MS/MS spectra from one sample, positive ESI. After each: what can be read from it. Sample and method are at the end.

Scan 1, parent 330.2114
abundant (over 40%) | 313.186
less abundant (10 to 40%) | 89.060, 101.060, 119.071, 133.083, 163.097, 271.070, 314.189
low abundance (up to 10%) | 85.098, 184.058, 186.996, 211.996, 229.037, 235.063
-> Precursor loses NH3 to 313.186. Fragments with one fitting formula: 119.071 C5H11O3+, 101.060 C5H9O2+, 89.060 C4H9O2+. Commonly read as 89.060 (polyethylene glycol unit), though other structures fit. Observed at 1.2 min.

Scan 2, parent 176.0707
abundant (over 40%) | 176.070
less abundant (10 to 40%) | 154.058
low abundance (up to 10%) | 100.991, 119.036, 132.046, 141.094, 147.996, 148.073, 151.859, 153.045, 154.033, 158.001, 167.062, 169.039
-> C10H10NO2+; most likely C10H9NO2 as [M+H]+. No structure assigned. Observed at 1.3 min.

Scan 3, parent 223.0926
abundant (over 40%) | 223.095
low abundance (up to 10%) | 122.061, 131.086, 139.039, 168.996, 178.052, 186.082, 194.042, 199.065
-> Ion formula probably C10H16NaO4+. This scan alone may not settle the call. Observed at 1.2 min.

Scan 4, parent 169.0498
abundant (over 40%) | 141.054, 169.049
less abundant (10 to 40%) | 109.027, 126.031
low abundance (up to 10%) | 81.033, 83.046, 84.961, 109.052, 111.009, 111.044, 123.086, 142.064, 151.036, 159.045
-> C8H9O4+; most likely C8H8O4 as [M+H]+. No structure assigned. This scan alone may not settle the call. Observed at 1.4 min.
Possible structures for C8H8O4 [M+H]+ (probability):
2,6-Dimethoxyquinone, COC1=CC(=O)C=C(OC)C1=O 0.19
(2-hydroxy-4-methoxyphenyl) formate, COc1ccc(OC=O)c(O)c1 0.11
3,5-dihydroxy-4-methoxybenzaldehyde, COc1c(O)cc(C=O)cc1O 0.05
none of these 0.65
Assigned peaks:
81.033: C5H5O+ (C3H4O3 lost)
111.009: C5H3O3+ (C3H6O lost)
111.044: C6H7O2+ (C2H2O2 lost)
126.031: C6H6O3+•
141.054: C7H9O3+ (CO lost)
169.049: precursor

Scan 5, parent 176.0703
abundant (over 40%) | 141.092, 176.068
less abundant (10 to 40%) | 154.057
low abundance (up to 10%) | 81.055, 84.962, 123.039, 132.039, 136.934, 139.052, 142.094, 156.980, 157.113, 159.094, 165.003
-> Unknown. Observed at 1.0 min.

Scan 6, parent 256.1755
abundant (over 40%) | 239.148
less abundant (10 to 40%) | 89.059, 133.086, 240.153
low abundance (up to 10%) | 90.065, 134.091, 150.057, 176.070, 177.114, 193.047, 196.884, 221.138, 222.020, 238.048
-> [M+NH4]+ of C10H22O6, probably pentaethylene glycol, OCCOCCOCCOCCOCCO. This scan alone may not settle the call. Observed at 1.0 min.
Possible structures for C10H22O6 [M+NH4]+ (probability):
pentaethylene glycol, OCCOCCOCCOCCOCCO 0.82
none of these 0.18
Assigned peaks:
89.059: C4H9O2+
221.138: C10H21O5+ (H2O + NH3 lost)
239.148: C10H23O6+ (NH3 lost)

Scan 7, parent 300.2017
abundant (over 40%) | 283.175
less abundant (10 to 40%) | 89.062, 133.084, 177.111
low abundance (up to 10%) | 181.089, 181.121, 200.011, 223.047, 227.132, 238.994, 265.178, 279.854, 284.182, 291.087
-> Tentatively Hexaethylene glycol, OCCOCCOCCOCCOCCOCCO (C12H26O7, [M+NH4]+). This scan alone may not settle the call. Observed at 1.4 min.
Possible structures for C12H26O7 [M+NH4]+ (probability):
Hexaethylene glycol, OCCOCCOCCOCCOCCOCCO 0.52
none of these 0.48
Assigned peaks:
181.121: C11H17O2+
283.175: C12H27O7+ (NH3 lost)

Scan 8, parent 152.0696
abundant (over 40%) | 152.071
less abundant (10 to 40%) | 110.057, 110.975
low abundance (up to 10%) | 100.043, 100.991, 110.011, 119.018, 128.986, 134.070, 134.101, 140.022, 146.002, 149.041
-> Ion formula probably C8H10NO2+. This scan alone may not settle the call. Observed at 0.6 min.

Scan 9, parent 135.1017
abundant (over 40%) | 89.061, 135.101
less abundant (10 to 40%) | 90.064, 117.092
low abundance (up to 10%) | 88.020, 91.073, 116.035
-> The ion is C6H15O3+. This scan alone may not settle the call. Observed at 0.7 min.

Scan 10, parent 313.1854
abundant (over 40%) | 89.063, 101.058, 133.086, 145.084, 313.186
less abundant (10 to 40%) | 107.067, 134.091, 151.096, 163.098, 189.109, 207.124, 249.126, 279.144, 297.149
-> The ion is C13H29O8+. This scan alone may not settle the call. Observed at 1.4 min.

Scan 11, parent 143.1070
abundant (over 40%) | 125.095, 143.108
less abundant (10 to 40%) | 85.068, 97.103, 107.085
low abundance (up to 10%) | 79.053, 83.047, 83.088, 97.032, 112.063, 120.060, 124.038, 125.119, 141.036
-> C8H15O2+; most likely C8H14O2 as [M+H]+. No structure assigned. This scan alone may not settle the call. Observed at 0.8 min.
Possible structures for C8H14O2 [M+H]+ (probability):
CCCC1CCCC(=O)O1 0.25
4,6-dimethyloxepan-2-one, CC1COC(=O)CC(C)C1 0.11
gamma-Octanolactone, CCCCC1CCC(=O)O1 0.06
none of these 0.58
Assigned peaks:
79.053: C6H7+ (C2H8O2 lost)
107.085: C8H11+ (2 H2O lost)
125.095: C8H13O+ (H2O lost)
143.108: precursor

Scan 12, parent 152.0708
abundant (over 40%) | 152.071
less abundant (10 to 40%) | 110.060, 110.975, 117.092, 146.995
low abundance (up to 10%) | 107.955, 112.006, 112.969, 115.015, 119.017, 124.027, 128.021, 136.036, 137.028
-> C8H10NO2+; most likely C8H9NO2 as [M+H]+. No structure assigned. Observed at 0.6 min.

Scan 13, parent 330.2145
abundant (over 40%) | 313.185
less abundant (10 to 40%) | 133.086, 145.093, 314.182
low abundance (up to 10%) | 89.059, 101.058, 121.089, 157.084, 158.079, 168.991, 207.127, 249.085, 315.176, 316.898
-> Fragments with one fitting formula: 89.059 C4H9O2+. Observed at 0.9 min.

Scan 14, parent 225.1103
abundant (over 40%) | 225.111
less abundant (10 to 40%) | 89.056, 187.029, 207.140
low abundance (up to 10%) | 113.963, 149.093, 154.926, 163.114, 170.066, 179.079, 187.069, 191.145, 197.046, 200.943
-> Ion formula probably C10H18NaO4+. This scan alone may not settle the call. Observed at 1.0 min.

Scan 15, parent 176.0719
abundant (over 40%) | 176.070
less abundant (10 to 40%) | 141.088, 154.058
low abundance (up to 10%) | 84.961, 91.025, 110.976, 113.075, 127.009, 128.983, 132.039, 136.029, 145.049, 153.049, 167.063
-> Ion formula probably C10H10NO2+. This scan alone may not settle the call. Observed at 1.3 min.

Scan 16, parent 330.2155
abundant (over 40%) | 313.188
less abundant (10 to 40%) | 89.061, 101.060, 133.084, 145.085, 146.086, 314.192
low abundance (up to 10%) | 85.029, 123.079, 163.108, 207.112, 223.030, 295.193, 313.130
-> Precursor loses NH3 to 313.188. Fragments with one fitting formula: 101.060 C5H9O2+, 85.029 C4H5O2+. Observed at 1.3 min.

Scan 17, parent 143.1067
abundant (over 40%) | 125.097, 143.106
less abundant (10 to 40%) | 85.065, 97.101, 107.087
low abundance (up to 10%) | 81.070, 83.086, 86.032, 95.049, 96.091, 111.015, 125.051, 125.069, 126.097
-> C8H15O2+; most likely C8H14O2 as [M+H]+. No structure assigned. Observed at 0.8 min.
Assigned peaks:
81.070: C6H9+ (C2H6O2 lost)
83.086: C6H11+ (C2H4O2 lost)
85.065: C5H9O+ (C3H6O lost)
95.049: C6H7O+ (C2H8O lost)
97.101: C7H13+ (CH2O2 lost)
125.097: C8H13O+ (H2O lost)
143.106: precursor

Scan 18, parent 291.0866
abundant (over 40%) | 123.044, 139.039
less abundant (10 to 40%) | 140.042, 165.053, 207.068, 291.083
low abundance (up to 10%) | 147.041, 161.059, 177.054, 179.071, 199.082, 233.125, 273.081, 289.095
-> Tentatively epicatechin, Oc1cc(O)c2c(c1)OC(c1ccc(O)c(O)c1)C(O)C2 (C15H14O6, [M+H]+). This scan alone may not settle the call. Observed at 1.2 min.
Possible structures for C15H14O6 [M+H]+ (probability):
epicatechin, Oc1cc(O)c2c(c1)OC(c1ccc(O)c(O)c1)C(O)C2 0.54
O=C1C=CC(C2Oc3cc(O)cc(O)c3CC2O)CC1=O 0.05
2-(2,3-dihydroxyphenyl)-3,4-dihydro-2H-chromene-3,5,7-triol, Oc1cc(O)c2c(c1)OC(c1cccc(O)c1O)C(O)C2 0.05
none of these 0.36
Assigned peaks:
123.044: C7H7O2+
139.039: C7H7O3+
161.059: C10H9O2+
177.054: C10H9O3+
179.071: C10H11O3+
291.083: precursor

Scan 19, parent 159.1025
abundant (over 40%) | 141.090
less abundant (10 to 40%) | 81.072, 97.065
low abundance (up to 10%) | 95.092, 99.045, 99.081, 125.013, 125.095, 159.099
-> C8H15O3+; most likely C8H14O3 as [M+H]+. No structure assigned. Observed at 1.0 min.
Assigned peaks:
97.065: C6H9O+ (C2H6O2 lost)
99.045: C5H7O2+ (C3H8O lost)
99.081: C6H11O+ (C2H4O2 lost)
141.090: C8H13O2+ (H2O lost)

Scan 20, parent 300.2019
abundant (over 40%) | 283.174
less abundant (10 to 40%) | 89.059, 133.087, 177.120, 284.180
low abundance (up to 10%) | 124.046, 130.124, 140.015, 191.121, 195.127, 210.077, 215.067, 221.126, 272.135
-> Tentatively Hexaethylene glycol, OCCOCCOCCOCCOCCOCCO (C12H26O7, [M+NH4]+). This scan alone may not settle the call. Observed at 1.4 min.
Possible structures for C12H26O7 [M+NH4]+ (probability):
Hexaethylene glycol, OCCOCCOCCOCCOCCOCCO 0.52
none of these 0.48
Assigned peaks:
89.059: C4H9O2+
283.174: C12H27O7+ (NH3 lost)

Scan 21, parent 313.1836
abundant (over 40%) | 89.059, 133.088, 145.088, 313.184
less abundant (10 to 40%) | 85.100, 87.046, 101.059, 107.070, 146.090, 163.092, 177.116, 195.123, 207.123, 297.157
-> Fragments with one fitting formula: 107.070 C4H11O3+, 89.059 C4H9O2+, 85.100 C6H13+. Commonly read as 89.059 (polyethylene glycol unit), though other structures fit. Observed at 1.4 min.

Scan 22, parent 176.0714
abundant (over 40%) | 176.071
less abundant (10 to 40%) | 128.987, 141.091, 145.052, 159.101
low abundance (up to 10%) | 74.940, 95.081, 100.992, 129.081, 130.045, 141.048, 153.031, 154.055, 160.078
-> Ion formula probably C10H10NO2+. This scan alone may not settle the call. Observed at 1.2 min.

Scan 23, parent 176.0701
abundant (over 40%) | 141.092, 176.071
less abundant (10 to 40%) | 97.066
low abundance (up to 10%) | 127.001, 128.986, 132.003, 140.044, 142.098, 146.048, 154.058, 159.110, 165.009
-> Ion formula probably C10H10NO2+. This scan alone may not settle the call. Observed at 1.1 min.

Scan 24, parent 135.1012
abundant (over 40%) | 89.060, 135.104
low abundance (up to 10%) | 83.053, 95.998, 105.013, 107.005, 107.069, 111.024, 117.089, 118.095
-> Precursor loses C2H6O to 89.060. Fragments with one fitting formula: 89.060 C4H9O2+. Commonly read as 89.060 (polyethylene glycol unit), though other structures fit. Tentative formulas, best first: C6H15O3+, score 0.67. If right, neutral C6H14O3, [M+H]+. Observed at 0.7 min.

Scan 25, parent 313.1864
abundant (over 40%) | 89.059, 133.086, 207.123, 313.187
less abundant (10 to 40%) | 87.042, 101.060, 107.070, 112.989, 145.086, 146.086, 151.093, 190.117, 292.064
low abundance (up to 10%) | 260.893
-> Fragments with one fitting formula: 107.070 C4H11O3+, 101.060 C5H9O2+, 89.059 C4H9O2+. Commonly read as 89.059 (polyethylene glycol unit), though other structures fit. Tentative formulas, best first: C14H25N4O4+, score 0.23; C13H29O8+, score 0.23. Observed at 1.3 min.

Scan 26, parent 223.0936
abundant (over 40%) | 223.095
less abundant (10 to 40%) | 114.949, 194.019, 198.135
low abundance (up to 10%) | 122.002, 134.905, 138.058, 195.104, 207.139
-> Ion formula probably C10H16NaO4+. This scan alone may not settle the call. Observed at 1.2 min.

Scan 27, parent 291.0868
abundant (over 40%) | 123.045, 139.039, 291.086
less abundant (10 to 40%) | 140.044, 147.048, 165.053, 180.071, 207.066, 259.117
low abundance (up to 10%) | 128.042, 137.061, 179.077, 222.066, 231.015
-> [M+H]+ of C15H14O6, probably epicatechin, Oc1cc(O)c2c(c1)OC(c1ccc(O)c(O)c1)C(O)C2. Class: Flavonoids. Observed at 1.2 min.
Possible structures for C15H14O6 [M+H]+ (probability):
epicatechin, Oc1cc(O)c2c(c1)OC(c1ccc(O)c(O)c1)C(O)C2 0.76
Oc1cc(O)c(CC2OC2c2ccc(O)c(O)c2)c(O)c1 0.03
none of these 0.21
Assigned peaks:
123.045: C7H7O2+
139.039: C7H7O3+
207.066: C11H11O4+ (C4H4O2 lost)
291.086: precursor

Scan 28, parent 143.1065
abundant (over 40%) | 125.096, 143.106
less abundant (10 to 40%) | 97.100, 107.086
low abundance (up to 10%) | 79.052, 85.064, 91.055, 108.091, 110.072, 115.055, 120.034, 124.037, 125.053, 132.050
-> C8H15O2+; most likely C8H14O2 as [M+H]+. No structure assigned. This scan alone may not settle the call. Observed at 0.7 min.
Assigned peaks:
85.064: C5H9O+ (C3H6O lost)
91.055: C7H7+ (CH8O2 lost)
107.086: C8H11+ (2 H2O lost)
125.096: C8H13O+ (H2O lost)
143.106: precursor

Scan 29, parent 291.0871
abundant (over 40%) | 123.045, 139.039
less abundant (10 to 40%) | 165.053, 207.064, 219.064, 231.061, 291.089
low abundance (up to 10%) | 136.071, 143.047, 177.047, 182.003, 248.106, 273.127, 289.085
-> The ion is C15H15O6+. This scan alone may not settle the call. Observed at 1.2 min.
Possible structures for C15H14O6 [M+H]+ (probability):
epicatechin, Oc1cc(O)c2c(c1)OC(c1ccc(O)c(O)c1)C(O)C2 0.31
3`,4,4`,5,7-Pentahydroxyflavan, Oc1cc(O)c2c(c1)OC(c1ccc(O)c(O)c1)CC2O 0.05
2-(4-hydroxyphenyl)-2,4-dihydrochromene-3,3,5,7-tetrol, Oc1ccc(C2Oc3cc(O)cc(O)c3CC2(O)O)cc1 0.03
none of these 0.61
Assigned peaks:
139.039: C7H7O3+
207.064: C11H11O4+ (C4H4O2 lost)
219.064: C12H11O4+ (C3H4O2 lost)
291.089: precursor
